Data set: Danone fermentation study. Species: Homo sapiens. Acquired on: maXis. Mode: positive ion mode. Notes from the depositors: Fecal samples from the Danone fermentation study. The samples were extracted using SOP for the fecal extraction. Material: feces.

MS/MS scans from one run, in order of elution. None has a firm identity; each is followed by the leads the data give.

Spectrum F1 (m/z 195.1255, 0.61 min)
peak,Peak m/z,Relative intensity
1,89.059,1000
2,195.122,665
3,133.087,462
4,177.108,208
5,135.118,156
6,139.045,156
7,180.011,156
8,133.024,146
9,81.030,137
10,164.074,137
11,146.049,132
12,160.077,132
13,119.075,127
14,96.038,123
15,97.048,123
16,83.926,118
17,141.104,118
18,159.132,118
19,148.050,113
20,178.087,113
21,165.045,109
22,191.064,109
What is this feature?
Unassigned.

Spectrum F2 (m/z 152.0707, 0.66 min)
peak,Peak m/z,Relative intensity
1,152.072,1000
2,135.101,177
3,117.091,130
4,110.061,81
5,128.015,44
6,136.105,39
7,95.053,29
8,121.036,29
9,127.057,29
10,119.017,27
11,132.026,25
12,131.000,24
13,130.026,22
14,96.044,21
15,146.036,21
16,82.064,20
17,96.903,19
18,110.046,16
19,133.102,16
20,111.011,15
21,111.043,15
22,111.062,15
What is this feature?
C8H10NO2+; most likely C8H9NO2 as [M+H]+. No structure assigned.

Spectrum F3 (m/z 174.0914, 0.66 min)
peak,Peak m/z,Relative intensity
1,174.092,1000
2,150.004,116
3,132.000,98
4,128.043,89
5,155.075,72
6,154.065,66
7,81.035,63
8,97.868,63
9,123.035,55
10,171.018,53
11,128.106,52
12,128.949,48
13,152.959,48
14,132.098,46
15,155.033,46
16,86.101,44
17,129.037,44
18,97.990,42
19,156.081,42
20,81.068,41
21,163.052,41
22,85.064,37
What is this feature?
Best ion formula, uncertain: C11H12NO+.

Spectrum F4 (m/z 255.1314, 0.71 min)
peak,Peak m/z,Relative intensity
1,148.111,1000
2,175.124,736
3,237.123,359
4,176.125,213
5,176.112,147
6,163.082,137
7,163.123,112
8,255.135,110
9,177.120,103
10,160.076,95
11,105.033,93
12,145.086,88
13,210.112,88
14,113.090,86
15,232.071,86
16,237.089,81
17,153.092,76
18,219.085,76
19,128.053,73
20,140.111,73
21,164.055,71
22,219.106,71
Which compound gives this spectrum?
Best ion formula, uncertain: C10H20N2NaO4+. Another ion of the same compound would help confirm this.

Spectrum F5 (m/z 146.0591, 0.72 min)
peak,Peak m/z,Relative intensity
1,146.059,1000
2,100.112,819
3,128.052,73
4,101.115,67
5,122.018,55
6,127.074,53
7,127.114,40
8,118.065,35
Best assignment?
Best ion formula, uncertain: C9H8NO+. A better scan would help confirm this.

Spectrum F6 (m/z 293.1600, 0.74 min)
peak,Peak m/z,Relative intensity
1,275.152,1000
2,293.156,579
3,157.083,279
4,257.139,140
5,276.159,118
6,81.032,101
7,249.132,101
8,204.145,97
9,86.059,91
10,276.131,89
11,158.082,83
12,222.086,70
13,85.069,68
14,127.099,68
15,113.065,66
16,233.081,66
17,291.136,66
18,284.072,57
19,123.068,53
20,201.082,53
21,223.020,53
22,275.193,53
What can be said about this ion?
Mass differences fit 2 H2O to 257.139. By mass alone: 158.082 C7H12NO3+, 86.059 C4H8NO+.

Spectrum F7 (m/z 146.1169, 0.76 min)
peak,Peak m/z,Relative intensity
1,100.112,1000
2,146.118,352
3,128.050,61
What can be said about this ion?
Ion formula C7H16NO2+; adduct and structure open. A better scan would help confirm this.
Assigned peaks: 146.118 C7H16NO2+ precursor; 100.112 C6H14N+ (CH2O2 lost)

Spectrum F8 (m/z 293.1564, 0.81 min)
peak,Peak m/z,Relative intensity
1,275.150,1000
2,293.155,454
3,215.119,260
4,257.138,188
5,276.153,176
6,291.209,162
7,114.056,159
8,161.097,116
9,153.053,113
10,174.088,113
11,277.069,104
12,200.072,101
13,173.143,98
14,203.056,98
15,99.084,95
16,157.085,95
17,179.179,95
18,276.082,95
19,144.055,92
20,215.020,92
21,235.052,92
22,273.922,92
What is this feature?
No confident match or formula.

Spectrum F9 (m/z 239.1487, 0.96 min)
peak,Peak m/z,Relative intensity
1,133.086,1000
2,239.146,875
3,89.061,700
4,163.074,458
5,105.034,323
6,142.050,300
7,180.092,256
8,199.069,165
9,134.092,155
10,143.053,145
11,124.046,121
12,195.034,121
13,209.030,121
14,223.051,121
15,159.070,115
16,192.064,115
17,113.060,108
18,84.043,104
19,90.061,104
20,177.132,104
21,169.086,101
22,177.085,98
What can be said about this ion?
By mass alone: 133.086 C6H13O3+. Often a marker: 133.086 (polyethylene glycol unit); isomers are possible.

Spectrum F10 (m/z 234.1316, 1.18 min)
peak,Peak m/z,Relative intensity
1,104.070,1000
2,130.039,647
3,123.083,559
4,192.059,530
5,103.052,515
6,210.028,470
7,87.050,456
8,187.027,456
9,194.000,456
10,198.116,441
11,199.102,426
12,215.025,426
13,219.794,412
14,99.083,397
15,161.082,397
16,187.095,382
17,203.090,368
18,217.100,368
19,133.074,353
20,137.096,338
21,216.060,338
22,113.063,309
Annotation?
Mass differences fit CH5N to 203.090. By mass alone: 104.070 C4H10NO2+.

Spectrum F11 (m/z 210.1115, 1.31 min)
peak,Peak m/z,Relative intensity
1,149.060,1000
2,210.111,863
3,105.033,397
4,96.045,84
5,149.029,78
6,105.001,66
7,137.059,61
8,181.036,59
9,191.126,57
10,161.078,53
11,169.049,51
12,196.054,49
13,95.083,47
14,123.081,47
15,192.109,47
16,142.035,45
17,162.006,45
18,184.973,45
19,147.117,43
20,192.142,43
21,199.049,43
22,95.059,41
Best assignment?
Ion formula C11H16NO3+; adduct and structure open. Likely class: Benzene and substituted derivatives. A better scan would help confirm this.
Assigned peaks: 210.111 C11H16NO3+ precursor; 149.060 C9H9O2+ (C2H7NO lost); 137.059 C8H9O2+ (C3H7NO lost); 105.033 C7H5O+ (C4H11NO2 lost); 96.045 C5H6NO+ (C6H10O2 lost)

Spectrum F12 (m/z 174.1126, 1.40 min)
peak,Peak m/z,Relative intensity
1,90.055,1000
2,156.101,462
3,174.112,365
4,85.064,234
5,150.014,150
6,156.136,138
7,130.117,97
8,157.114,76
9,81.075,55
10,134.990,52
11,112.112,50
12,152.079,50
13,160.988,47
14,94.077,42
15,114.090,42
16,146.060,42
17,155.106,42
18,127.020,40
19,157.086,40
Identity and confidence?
C8H16NO3+; most likely C8H15NO3 as [M+H]+. No structure assigned. A better scan would help confirm this.
Assigned peaks: 174.112 C8H16NO3+ precursor; 157.086 C8H13O3+ (NH3 lost); 156.101 C8H14NO2+ (H2O lost); 112.112 C7H14N+ (CH2O3 lost); 90.055 C3H8NO2+ (C5H8O lost); 85.064 C5H9O+ (C3H7NO2 lost)

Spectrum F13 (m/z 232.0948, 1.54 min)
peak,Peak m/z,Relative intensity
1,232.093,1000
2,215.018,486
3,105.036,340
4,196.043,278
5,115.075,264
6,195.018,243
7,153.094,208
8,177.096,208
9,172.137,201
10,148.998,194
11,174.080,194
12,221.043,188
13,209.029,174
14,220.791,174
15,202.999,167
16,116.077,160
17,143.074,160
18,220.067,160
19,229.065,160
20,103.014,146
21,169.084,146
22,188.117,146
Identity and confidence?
Ion formula C11H15NNaO3+; adduct and structure open. Another ion of the same compound would help confirm this. Much of the strong signal is not assigned to this ion.

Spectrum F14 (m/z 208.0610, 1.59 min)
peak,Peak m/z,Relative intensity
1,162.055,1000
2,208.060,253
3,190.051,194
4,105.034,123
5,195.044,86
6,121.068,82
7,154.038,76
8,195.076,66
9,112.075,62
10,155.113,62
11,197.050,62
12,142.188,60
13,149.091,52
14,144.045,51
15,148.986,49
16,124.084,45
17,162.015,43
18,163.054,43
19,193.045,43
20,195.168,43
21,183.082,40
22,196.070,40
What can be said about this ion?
Best ion formula, uncertain: C10H10NO4+.
Assigned peaks: 208.060 C10H10NO4+ precursor; 162.055 C9H8NO2+ (CH2O2 lost); 105.034 C7H5O+ (C3H5NO3 lost)

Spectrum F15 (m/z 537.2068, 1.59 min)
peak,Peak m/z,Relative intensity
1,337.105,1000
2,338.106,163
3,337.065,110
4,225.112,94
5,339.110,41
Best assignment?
No confident match or formula.

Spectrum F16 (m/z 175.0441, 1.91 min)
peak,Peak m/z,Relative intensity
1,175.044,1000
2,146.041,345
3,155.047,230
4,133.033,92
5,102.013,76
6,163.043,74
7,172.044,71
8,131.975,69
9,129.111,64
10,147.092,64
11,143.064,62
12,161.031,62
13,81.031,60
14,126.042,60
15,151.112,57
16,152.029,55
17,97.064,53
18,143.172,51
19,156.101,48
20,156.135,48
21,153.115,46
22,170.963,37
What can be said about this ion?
Mass differences fit C2H2O to 133.033.

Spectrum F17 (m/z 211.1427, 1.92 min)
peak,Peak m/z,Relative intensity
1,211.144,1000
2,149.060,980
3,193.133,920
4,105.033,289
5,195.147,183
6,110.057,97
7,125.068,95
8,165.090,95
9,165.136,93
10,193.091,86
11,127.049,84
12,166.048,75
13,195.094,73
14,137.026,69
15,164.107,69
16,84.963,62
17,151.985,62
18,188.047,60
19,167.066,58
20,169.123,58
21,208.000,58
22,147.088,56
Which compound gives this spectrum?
Mass differences fit H2O to 193.133. By mass alone: 169.123 C10H17O2+.

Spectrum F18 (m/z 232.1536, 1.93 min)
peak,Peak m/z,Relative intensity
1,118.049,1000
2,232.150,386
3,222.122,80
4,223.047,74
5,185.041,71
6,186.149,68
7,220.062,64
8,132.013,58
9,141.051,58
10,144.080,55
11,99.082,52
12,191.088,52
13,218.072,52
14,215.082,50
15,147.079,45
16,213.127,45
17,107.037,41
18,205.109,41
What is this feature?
Best ion formula, uncertain: C11H22NO4+.
Assigned peaks: 186.149 C10H20NO2+ (CH2O2 lost); 147.079 C10H11O+ (CH11NO3 lost); 118.049 C4H8NO3+ (C7H14O lost)

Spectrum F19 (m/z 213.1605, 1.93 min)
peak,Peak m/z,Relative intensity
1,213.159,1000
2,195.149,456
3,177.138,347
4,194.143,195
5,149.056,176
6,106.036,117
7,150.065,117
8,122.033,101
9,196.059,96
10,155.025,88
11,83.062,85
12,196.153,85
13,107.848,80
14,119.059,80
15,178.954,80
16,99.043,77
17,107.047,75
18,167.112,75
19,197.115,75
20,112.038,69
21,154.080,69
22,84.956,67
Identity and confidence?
Ion formula C11H21N2O2+; adduct and structure open. A better scan would help confirm this.

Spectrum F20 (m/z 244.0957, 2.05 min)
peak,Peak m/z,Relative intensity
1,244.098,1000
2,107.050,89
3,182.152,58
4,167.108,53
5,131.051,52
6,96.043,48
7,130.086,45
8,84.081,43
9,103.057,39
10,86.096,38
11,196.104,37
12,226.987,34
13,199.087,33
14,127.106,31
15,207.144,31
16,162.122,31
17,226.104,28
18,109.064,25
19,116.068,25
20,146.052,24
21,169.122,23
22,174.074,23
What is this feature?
Best ion formula, uncertain: C14H14NO3+. A better scan would help confirm this.

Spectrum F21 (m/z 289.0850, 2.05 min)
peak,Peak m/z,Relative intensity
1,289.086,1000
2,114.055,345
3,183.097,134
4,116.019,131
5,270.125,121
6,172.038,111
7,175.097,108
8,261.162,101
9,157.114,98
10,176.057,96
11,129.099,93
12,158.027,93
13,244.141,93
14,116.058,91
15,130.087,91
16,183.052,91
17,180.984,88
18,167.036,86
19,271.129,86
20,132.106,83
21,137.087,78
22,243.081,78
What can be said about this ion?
Best ion formula, uncertain: C11H17N2O5S+.

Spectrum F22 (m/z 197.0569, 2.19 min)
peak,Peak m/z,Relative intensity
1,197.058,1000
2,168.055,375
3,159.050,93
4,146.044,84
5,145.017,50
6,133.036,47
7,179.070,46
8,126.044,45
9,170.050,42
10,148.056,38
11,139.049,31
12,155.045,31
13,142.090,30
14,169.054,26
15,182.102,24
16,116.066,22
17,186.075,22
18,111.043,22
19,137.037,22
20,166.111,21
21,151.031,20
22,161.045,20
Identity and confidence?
By mass alone: 168.055 C10H6N3+, 155.045 C6H7N2O3+.
